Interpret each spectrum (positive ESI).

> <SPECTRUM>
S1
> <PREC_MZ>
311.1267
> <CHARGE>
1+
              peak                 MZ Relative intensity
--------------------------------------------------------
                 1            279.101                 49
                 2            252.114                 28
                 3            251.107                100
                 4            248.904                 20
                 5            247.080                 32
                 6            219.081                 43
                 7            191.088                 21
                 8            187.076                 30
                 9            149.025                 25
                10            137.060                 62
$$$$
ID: Ion formula probably C19H19O4+. This scan alone may not settle the call. It comes off at 2.6 min.
Peaks: 137.060 C8H9O2+ | 187.076 C12H11O2+ | 219.081 C16H11O+ (C3H8O3 lost) | 251.107 C17H15O2+ (C2H4O2 lost) | 252.114 C17H16O2+• | 279.101 C18H15O3+ (CH4O lost)

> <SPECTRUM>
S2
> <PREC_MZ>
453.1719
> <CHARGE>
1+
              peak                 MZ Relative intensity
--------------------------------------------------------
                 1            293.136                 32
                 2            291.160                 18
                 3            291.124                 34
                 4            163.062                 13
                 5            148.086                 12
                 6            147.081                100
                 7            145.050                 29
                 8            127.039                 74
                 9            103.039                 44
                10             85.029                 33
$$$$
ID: By mass alone: 127.039 C6H7O3+, 103.039 C4H7O3+, 85.029 C4H5O2+. Formula: undetermined. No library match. It comes off at 2.7 min.

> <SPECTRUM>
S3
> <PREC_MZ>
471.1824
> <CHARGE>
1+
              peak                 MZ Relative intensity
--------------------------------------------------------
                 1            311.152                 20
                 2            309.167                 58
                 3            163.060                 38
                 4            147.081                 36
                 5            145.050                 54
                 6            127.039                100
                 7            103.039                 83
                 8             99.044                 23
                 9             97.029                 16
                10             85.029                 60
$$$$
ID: By mass alone: 127.039 C6H7O3+, 103.039 C4H7O3+, 99.044 C5H7O2+, 97.029 C5H5O2+, 85.029 C4H5O2+. Formula: undetermined. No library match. It comes off at 2.7 min.

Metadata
Sample origin: Zea mays with Bacillus subtilis
Instrument: Q-Exactive
Preparation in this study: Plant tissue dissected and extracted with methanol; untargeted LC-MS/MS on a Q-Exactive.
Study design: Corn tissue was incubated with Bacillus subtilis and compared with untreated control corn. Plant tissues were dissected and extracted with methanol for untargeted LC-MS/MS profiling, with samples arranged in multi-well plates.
Treatment: Bacillus subtilis inoculation
Material: corn plant tissue
Extract: methanol
Title: Corn-Bacillus Interaction V
Keywords: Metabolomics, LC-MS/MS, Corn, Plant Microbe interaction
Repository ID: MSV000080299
